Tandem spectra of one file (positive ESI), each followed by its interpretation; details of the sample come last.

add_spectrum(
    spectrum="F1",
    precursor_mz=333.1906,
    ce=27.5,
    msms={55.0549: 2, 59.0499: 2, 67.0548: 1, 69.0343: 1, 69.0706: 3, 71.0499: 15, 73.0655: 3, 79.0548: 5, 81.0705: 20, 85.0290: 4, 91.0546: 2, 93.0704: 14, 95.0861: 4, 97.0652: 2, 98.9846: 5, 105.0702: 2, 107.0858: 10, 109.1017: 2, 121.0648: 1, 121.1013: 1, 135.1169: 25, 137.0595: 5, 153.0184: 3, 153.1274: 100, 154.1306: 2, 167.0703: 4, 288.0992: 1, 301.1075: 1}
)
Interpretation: C16H29O7+; most likely C16H28O7 as [M+H]+. No structure assigned.
Fragment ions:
71.0499: C4H7O+
79.0548: C6H7+
81.0705: C6H9+
93.0704: C7H9+
107.0858: C8H11+
135.1169: C10H15+
137.0595: C8H9O2+
153.1274: C10H17O+
167.0703: C9H11O3+

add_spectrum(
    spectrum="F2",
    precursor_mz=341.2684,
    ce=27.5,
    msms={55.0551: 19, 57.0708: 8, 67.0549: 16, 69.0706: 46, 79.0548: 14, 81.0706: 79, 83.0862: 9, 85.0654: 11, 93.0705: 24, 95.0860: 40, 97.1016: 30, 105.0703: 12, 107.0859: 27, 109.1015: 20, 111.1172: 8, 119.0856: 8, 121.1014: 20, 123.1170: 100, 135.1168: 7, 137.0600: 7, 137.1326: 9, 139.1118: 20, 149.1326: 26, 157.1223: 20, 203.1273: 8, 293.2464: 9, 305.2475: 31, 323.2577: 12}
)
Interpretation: C20H37O4+; most likely C20H36O4 as [M+H]+. No structure assigned.
Fragment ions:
55.0551: C4H7+
57.0708: C4H9+
67.0549: C5H7+
69.0706: C5H9+
79.0548: C6H7+
81.0706: C6H9+
83.0862: C6H11+
85.0654: C5H9O+
93.0705: C7H9+
95.0860: C7H11+
97.1016: C7H13+
105.0703: C8H9+
107.0859: C8H11+
109.1015: C8H13+
111.1172: C8H15+
119.0856: C9H11+
121.1014: C9H13+
123.1170: C9H15+
135.1168: C10H15+
137.0600: C8H9O2+
137.1326: C10H17+
139.1118: C9H15O+
149.1326: C11H17+
157.1223: C9H17O2+
203.1273: C10H19O4+
305.2475: C20H33O2+ (2 H2O lost)
323.2577: C20H35O3+ (H2O lost)

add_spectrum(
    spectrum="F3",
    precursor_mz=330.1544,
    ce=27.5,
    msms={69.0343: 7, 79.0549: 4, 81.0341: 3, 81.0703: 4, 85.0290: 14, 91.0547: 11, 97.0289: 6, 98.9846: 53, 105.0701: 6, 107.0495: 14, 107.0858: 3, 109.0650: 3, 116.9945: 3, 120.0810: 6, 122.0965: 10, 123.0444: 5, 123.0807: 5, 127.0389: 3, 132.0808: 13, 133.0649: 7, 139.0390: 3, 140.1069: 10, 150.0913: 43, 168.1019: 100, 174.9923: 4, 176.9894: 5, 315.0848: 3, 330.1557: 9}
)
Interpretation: Best ion formula, uncertain: C15H24NO7+.
Fragment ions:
69.0343: C4H5O+
79.0549: C6H7+
85.0290: C4H5O2+
91.0547: C7H7+
97.0289: C5H5O2+
105.0701: C8H9+
107.0495: C7H7O+
120.0810: C8H10N+
122.0965: C8H12N+
123.0444: C7H7O2+
123.0807: C8H11O+
132.0808: C9H10N+
133.0649: C9H9O+
140.1069: C8H14NO+
150.0913: C9H12NO+
168.1019: C9H14NO2+
330.1557: C15H24NO7+ (precursor)

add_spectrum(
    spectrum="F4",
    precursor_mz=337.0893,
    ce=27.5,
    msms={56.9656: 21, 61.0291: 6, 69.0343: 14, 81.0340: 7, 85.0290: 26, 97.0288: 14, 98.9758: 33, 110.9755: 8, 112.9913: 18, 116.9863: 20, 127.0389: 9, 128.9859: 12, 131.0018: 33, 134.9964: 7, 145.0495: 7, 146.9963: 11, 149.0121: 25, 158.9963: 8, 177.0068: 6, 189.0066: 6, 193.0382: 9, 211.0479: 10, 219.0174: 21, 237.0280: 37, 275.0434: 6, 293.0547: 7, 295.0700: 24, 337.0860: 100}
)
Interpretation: Reads as calcium adduct ion (CaC8H22N2O8Na+).

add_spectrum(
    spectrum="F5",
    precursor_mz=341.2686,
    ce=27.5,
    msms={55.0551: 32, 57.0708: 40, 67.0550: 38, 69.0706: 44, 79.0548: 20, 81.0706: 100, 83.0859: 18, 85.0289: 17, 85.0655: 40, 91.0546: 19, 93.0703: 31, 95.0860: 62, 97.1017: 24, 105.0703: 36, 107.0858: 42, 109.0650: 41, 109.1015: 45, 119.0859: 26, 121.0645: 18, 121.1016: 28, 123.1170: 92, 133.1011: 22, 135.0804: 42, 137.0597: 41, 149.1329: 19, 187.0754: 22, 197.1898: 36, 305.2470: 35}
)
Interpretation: C20H37O4+; most likely C20H36O4 as [M+H]+. No structure assigned.
Fragment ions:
55.0551: C4H7+
57.0708: C4H9+
67.0550: C5H7+
69.0706: C5H9+
79.0548: C6H7+
81.0706: C6H9+
83.0859: C6H11+
85.0289: C4H5O2+
85.0655: C5H9O+
91.0546: C7H7+
93.0703: C7H9+
95.0860: C7H11+
97.1017: C7H13+
105.0703: C8H9+
107.0858: C8H11+
109.0650: C7H9O+
109.1015: C8H13+
119.0859: C9H11+
121.0645: C8H9O+
121.1016: C9H13+
123.1170: C9H15+
133.1011: C10H13+
135.0804: C9H11O+
137.0597: C8H9O2+
149.1329: C11H17+
197.1898: C13H25O+
305.2470: C20H33O2+ (2 H2O lost)

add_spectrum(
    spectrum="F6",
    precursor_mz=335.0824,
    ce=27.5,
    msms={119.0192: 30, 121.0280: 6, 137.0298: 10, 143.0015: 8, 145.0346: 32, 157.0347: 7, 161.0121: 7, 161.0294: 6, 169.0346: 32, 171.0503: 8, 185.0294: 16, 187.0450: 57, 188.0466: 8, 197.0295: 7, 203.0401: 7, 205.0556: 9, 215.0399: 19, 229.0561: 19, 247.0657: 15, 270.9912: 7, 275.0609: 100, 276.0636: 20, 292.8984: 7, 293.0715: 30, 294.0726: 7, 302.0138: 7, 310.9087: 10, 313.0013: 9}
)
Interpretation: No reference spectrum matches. Formula: undetermined. Precursor loses C2H2O to 293.0715, C2H4O2 to 275.0609.

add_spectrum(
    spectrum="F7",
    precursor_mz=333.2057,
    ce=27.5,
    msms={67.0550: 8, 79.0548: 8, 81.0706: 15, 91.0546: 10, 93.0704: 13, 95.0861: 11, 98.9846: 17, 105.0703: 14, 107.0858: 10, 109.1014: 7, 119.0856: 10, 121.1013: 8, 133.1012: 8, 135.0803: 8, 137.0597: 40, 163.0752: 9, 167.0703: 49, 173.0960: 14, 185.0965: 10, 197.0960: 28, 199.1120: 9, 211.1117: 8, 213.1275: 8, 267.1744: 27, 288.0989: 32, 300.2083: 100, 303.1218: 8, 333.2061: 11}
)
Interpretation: Ion formula C20H29O4+; adduct and structure open.
Fragment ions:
67.0550: C5H7+
79.0548: C6H7+
81.0706: C6H9+
91.0546: C7H7+
93.0704: C7H9+
95.0861: C7H11+
105.0703: C8H9+
107.0858: C8H11+
109.1014: C8H13+
119.0856: C9H11+
121.1013: C9H13+
133.1012: C10H13+
135.0803: C9H11O+
137.0597: C8H9O2+
163.0752: C10H11O2+
167.0703: C9H11O3+
173.0960: C12H13O+
185.0965: C13H13O+
199.1120: C14H15O+
213.1275: C15H17O+
267.1744: C19H23O+ (CH6O3 lost)
333.2061: C20H29O4+ (precursor)

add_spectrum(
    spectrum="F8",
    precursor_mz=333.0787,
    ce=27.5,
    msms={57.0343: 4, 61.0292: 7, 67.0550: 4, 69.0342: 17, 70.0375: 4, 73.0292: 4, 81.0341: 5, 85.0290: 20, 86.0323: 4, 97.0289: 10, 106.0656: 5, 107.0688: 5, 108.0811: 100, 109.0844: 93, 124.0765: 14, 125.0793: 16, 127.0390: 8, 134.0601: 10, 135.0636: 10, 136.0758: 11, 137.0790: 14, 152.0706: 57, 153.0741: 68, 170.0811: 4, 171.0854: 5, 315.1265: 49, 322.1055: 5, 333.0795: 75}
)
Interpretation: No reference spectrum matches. Formula: undetermined. By mass alone: 152.0706 C8H10NO2+, 127.0390 C6H7O3+, 108.0811 C7H10N+, 106.0656 C7H8N+, 97.0289 C5H5O2+, 85.0290 C4H5O2+.

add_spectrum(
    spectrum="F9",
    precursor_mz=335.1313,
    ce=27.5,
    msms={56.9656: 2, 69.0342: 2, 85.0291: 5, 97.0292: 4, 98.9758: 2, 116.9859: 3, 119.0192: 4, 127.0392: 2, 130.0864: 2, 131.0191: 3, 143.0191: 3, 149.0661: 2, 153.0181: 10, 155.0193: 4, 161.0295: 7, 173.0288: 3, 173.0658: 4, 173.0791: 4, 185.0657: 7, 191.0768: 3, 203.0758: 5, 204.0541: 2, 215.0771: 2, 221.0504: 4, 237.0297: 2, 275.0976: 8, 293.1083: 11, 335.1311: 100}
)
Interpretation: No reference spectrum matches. Formula: undetermined. Precursor loses C6H10O5 to 173.0791. By mass alone: 130.0864 C6H12NO2+, 127.0392 C6H7O3+.

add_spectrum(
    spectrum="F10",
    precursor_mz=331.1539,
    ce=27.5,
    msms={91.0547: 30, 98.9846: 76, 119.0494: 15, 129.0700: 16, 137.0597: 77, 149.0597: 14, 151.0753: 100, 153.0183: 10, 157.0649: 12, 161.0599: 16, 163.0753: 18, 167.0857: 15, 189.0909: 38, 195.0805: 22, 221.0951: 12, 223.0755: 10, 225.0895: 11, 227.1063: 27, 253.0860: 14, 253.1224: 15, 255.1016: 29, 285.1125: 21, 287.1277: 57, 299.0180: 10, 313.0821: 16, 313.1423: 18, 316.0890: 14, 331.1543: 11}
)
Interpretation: C19H23O5+; most likely C19H22O5 as [M+H]+. No structure assigned.
Fragment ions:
91.0547: C7H7+
119.0494: C8H7O+
129.0700: C10H9+
137.0597: C8H9O2+
149.0597: C9H9O2+
151.0753: C9H11O2+
153.0183: C7H5O4+
157.0649: C11H9O+
161.0599: C10H9O2+
163.0753: C10H11O2+
167.0857: C13H11+
189.0909: C12H13O2+
195.0805: C14H11O+
227.1063: C15H15O2+
253.0860: C16H13O3+ (C3H10O2 lost)
253.1224: C17H17O2+ (C2H6O3 lost)
255.1016: C16H15O3+ (C3H8O2 lost)
285.1125: C17H17O4+ (C2H6O lost)
287.1277: C17H19O4+ (C2H4O lost)
331.1543: C19H23O5+ (precursor)

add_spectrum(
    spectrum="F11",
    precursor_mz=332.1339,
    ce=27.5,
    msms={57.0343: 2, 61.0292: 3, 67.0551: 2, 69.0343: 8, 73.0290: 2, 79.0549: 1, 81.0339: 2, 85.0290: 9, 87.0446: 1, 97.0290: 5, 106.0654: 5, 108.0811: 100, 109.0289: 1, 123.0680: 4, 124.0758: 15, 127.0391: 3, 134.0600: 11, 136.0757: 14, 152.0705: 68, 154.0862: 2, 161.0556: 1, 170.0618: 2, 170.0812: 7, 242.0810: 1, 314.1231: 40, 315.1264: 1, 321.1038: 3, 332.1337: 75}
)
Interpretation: [M+H]+ of C14H21NO8; a weak lead is Pyridoxine + O-Hex, Cc1ncc(COC2OC(CO)C(O)C(O)C2O)c(CO)c1O or something close to it.
Fragment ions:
69.0343: C4H5O+
85.0290: C4H5O2+
97.0290: C5H5O2+
106.0654: C7H8N+
108.0811: C7H10N+
124.0758: C7H10NO+
134.0600: C8H8NO+
136.0757: C8H10NO+
152.0705: C8H10NO2+
170.0812: C8H12NO3+
314.1231: C14H20NO7+ (H2O lost)
332.1337: C14H22NO8+ (precursor)
Possible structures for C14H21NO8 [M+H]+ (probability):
Pyridoxine + O-Hex, Cc1ncc(COC2OC(CO)C(O)C(O)C2O)c(CO)c1O, p=24%
Cc1ncc(COCC2OC(O)C(O)C(O)C2O)c(CO)c1O, p=6%
Cc1ncc(COC2(CO)OC(CO)C(O)C2O)c(CO)c1O, p=4%
other, p=66%

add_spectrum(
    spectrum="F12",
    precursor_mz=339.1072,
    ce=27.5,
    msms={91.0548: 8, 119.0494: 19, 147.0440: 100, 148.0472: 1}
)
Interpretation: Tentatively O=C(C=Cc1ccc(O)cc1)OC1CC(O)(C(=O)O)CC(O)C1O (C16H18O8, [M+H]+).
Fragment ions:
91.0548: C7H7+
119.0494: C8H7O+
147.0440: C9H7O2+
Possible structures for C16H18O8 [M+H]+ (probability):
O=C(C=Cc1ccc(O)cc1)OC1CC(O)(C(=O)O)CC(O)C1O, p=51%
4-P-Coumaroylquinic acid, O=C(C=Cc1ccc(O)cc1)OC1C(O)CC(O)(C(=O)O)CC1O, p=12%
other, p=37%

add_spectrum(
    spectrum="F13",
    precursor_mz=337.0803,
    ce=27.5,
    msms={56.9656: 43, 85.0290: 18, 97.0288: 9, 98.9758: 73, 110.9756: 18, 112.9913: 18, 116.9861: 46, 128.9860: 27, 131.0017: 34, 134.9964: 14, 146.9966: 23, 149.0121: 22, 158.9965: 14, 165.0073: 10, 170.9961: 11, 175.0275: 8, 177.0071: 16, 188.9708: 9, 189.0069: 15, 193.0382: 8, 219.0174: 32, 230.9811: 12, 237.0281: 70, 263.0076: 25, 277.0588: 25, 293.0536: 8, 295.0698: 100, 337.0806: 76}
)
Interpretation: Reads as calcium adduct ion (CaC11H21O9+).

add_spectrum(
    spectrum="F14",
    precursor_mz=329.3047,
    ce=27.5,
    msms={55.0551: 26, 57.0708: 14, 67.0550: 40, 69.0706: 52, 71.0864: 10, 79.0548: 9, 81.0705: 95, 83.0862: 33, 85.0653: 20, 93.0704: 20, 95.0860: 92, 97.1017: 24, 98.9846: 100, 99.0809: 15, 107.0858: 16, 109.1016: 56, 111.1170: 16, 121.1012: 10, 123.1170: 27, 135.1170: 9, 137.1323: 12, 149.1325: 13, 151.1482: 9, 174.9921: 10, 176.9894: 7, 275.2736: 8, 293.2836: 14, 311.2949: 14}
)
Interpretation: C20H41O3+; most likely C20H40O3 as [M+H]+. No structure assigned.
Fragment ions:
55.0551: C4H7+
57.0708: C4H9+
67.0550: C5H7+
69.0706: C5H9+
71.0864: C5H11+
79.0548: C6H7+
81.0705: C6H9+
83.0862: C6H11+
85.0653: C5H9O+
93.0704: C7H9+
95.0860: C7H11+
97.1017: C7H13+
99.0809: C6H11O+
107.0858: C8H11+
109.1016: C8H13+
111.1170: C8H15+
121.1012: C9H13+
123.1170: C9H15+
135.1170: C10H15+
137.1323: C10H17+
149.1325: C11H17+
151.1482: C11H19+
275.2736: C20H35+ (3 H2O lost)
293.2836: C20H37O+ (2 H2O lost)
311.2949: C20H39O2+ (H2O lost)

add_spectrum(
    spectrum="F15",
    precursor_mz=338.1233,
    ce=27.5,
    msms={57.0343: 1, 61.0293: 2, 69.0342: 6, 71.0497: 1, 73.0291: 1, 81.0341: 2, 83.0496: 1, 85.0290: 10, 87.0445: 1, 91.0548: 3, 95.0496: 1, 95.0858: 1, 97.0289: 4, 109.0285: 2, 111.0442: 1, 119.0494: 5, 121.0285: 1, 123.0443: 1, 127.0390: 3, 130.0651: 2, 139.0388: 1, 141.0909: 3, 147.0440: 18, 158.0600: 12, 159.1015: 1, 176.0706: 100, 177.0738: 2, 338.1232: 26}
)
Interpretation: C16H20NO7+; most likely C16H19NO7 as [M+H]+. No structure assigned. Likely class: Organooxygen compounds.
Fragment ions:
69.0342: C4H5O+
85.0290: C4H5O2+
97.0289: C5H5O2+
119.0494: C8H7O+
147.0440: C9H7O2+
158.0600: C10H8NO+
176.0706: C10H10NO2+
338.1232: C16H20NO7+ (precursor)

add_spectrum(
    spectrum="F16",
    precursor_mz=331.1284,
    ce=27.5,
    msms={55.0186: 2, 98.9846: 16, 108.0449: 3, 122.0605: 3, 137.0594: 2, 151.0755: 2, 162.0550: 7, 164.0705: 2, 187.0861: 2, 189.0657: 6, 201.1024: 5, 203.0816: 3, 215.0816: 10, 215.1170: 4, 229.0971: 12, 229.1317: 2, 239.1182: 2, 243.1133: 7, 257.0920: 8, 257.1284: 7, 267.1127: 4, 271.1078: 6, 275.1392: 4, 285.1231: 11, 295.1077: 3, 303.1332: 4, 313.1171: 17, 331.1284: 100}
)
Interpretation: Best ion formula, uncertain: C17H19N2O5+.
Fragment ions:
55.0186: C3H3O+
108.0449: C6H6NO+
122.0605: C7H8NO+
137.0594: C8H9O2+
151.0755: C9H11O2+
162.0550: C9H8NO2+
164.0705: C9H10NO2+
187.0861: C11H11N2O+
189.0657: C10H9N2O2+
201.1024: C12H13N2O+
203.0816: C11H11N2O2+
215.0816: C12H11N2O2+
229.0971: C13H13N2O2+
239.1182: C15H15N2O+ (C2H4O4 lost)
243.1133: C14H15N2O2+ (C3H4O3 lost)
257.0920: C14H13N2O3+ (C3H6O2 lost)
257.1284: C15H17N2O2+ (C2H2O3 lost)
267.1127: C16H15N2O2+ (CH2O2 + H2O lost)
271.1078: C15H15N2O3+ (C2H4O2 lost)
275.1392: C15H19N2O3+ (C2O2 lost)
285.1231: C16H17N2O3+ (CH2O2 lost)
295.1077: C17H15N2O3+ (2 H2O lost)
303.1332: C16H19N2O4+ (CO lost)
331.1284: C17H19N2O5+ (precursor)

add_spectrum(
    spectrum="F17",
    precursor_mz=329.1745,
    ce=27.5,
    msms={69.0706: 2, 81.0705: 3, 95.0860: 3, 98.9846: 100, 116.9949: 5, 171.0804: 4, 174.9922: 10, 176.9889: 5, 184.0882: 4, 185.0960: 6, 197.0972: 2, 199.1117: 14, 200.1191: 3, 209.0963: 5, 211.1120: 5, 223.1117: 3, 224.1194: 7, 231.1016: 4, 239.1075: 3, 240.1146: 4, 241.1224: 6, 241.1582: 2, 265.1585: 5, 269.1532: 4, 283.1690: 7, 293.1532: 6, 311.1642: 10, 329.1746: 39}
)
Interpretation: Ion formula C20H25O4+; adduct and structure open. Some main peaks are unassigned, so the spectrum may be mixed.

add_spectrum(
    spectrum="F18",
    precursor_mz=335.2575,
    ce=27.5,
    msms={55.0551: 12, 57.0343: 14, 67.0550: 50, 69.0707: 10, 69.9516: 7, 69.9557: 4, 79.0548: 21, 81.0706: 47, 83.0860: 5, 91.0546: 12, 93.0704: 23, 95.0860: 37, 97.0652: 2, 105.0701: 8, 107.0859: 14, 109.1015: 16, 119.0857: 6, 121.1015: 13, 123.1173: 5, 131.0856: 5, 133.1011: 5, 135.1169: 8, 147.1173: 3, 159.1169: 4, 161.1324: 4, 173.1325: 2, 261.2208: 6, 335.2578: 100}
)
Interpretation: A weak lead: MG 18:3, C21H36O4, [M+H-H2O]+.
Fragment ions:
55.0551: C4H7+
57.0343: C3H5O+
67.0550: C5H7+
69.0707: C5H9+
79.0548: C6H7+
81.0706: C6H9+
83.0860: C6H11+
91.0546: C7H7+
93.0704: C7H9+
95.0860: C7H11+
97.0652: C6H9O+
105.0701: C8H9+
107.0859: C8H11+
109.1015: C8H13+
119.0857: C9H11+
121.1015: C9H13+
123.1173: C9H15+
131.0856: C10H11+
133.1011: C10H13+
135.1169: C10H15+
147.1173: C11H15+
159.1169: C12H15+
161.1324: C12H17+
173.1325: C13H17+
261.2208: C18H29O+ (C3H6O2 lost)
335.2578: C21H35O3+ (precursor)

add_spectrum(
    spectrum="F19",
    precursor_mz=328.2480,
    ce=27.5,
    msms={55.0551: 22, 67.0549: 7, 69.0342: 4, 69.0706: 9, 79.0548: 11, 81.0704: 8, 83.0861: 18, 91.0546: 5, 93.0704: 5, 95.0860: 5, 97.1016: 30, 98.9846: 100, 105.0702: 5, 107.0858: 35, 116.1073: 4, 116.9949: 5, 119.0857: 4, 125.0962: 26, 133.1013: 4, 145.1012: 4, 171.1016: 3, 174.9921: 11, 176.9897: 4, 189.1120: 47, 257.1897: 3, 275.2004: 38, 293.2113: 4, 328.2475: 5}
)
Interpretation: Ion formula C18H34NO4+; adduct and structure open.
Fragment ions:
55.0551: C4H7+
67.0549: C5H7+
69.0706: C5H9+
79.0548: C6H7+
81.0704: C6H9+
83.0861: C6H11+
91.0546: C7H7+
93.0704: C7H9+
95.0860: C7H11+
97.1016: C7H13+
105.0702: C8H9+
107.0858: C8H11+
125.0962: C8H13O+
145.1012: C11H13+
189.1120: C9H17O4+
275.2004: C18H27O2+ (2 H2O + NH3 lost)
293.2113: C18H29O3+ (H2O + NH3 lost)
328.2475: C18H34NO4+ (precursor)

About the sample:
Source given for the study: Vernicia fordii
Mass spectrometer: Q Exactive
Study: Reference metabolome of Vernicia fordii, several tissues, redundant spectra removed
